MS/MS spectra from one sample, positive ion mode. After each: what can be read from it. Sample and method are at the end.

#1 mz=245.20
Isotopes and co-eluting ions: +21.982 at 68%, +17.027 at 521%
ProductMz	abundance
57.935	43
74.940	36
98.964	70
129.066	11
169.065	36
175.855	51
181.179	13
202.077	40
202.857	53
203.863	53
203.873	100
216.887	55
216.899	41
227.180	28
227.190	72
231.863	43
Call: Likely inorganic or metal-containing ion. This scan alone may not settle the call. (p = 0.78). Eluted at 16.5 min.

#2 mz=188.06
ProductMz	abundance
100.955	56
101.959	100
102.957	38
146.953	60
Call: Likely inorganic or metal-containing ion. This scan alone may not settle the call. (p = 0.78). Eluted at 16.5 min.

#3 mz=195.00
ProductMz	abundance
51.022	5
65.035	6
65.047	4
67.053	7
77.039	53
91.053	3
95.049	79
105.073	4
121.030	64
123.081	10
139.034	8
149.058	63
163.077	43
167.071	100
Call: Unknown. Eluted at 16.5 min.

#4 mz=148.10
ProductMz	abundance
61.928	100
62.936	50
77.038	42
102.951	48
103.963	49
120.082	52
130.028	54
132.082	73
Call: Likely inorganic or metal-containing ion. This scan alone may not settle the call. (p = 0.78). Eluted at 16.5 min.

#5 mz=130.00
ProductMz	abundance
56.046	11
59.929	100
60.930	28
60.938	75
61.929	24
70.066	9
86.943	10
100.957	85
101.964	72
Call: Likely inorganic or metal-containing ion. (p = 0.80). Eluted at 16.5 min.

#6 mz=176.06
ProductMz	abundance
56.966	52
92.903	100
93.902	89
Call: Likely inorganic or metal-containing ion. This scan alone may not settle the call. (p = 0.78). Eluted at 16.5 min.

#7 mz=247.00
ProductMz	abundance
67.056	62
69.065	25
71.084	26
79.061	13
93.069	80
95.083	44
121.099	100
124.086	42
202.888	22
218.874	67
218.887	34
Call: Likely inorganic or metal-containing ion. This scan alone may not settle the call. (p = 0.78). Eluted at 16.4 min.

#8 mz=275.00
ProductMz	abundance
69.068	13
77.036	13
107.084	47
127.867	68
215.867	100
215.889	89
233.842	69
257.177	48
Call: Likely inorganic or metal-containing ion. This scan alone may not settle the call. (p = 0.78). Eluted at 16.4 min.

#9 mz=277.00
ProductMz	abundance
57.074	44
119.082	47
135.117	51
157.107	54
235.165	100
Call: Likely inorganic or metal-containing ion. This scan alone may not settle the call. (p = 0.78). Eluted at 16.5 min.

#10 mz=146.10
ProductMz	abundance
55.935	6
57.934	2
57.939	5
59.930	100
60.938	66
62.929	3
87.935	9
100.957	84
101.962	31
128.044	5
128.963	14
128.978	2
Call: Likely inorganic or metal-containing ion. (p = 0.80). Eluted at 16.5 min.

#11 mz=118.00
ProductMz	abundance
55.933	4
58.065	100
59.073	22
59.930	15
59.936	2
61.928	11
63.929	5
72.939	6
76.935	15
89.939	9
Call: Likely inorganic or metal-containing ion. This scan alone may not settle the call. (p = 0.78). Eluted at 16.5 min.

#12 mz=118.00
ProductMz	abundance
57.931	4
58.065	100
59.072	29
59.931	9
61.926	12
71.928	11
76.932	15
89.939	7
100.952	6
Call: Likely inorganic or metal-containing ion. This scan alone may not settle the call. (p = 0.78). Eluted at 16.5 min.

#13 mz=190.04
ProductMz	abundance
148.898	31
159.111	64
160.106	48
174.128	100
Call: Likely inorganic or metal-containing ion. This scan alone may not settle the call. (p = 0.78). Eluted at 16.5 min.

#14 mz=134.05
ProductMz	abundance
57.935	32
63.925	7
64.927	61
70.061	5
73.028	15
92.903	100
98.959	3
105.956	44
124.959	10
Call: Likely inorganic or metal-containing ion. (p = 0.80). Eluted at 16.5 min.

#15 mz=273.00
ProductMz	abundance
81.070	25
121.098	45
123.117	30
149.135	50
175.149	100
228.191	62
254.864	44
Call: Likely inorganic or metal-containing ion. This scan alone may not settle the call. (p = 0.78). Eluted at 16.5 min.

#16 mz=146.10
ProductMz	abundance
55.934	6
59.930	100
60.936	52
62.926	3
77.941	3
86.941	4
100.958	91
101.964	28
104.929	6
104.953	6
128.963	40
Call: Likely inorganic or metal-containing ion. (p = 0.80). Eluted at 16.5 min.

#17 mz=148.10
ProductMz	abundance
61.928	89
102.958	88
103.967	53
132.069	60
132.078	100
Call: Likely inorganic or metal-containing ion. This scan alone may not settle the call. (p = 0.78). Eluted at 16.5 min.

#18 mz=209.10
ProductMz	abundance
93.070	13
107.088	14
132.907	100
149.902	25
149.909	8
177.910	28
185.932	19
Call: Likely inorganic or metal-containing ion. (p = 0.80). Eluted at 16.5 min.

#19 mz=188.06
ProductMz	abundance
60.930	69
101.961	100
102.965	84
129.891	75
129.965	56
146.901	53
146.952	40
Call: Likely inorganic or metal-containing ion. (p = 0.80). Eluted at 16.5 min.

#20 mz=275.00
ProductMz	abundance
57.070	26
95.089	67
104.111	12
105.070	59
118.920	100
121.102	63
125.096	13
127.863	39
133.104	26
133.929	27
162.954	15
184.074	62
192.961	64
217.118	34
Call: Likely inorganic or metal-containing ion. This scan alone may not settle the call. (p = 0.78). Eluted at 16.5 min.

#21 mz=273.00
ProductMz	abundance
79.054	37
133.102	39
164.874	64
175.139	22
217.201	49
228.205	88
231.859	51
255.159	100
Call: Likely inorganic or metal-containing ion. This scan alone may not settle the call. (p = 0.78). Eluted at 16.4 min.

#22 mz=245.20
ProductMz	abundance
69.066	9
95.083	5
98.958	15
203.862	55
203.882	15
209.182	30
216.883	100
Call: Likely inorganic or metal-containing ion. This scan alone may not settle the call. (p = 0.78). Eluted at 16.4 min.

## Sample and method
Organism or sample type: Mus musculus
Acquired on: ABI Sciex 5600 TripleTOF
Sample metadata: genotype: Ahr heterozygous (Ahr+/-); treatment: none (chow diet); material: serum; chromatography: Reversed phase; ACQUITY UPLC BEH C18 (100 x 2.1mm,1.7um)
Title: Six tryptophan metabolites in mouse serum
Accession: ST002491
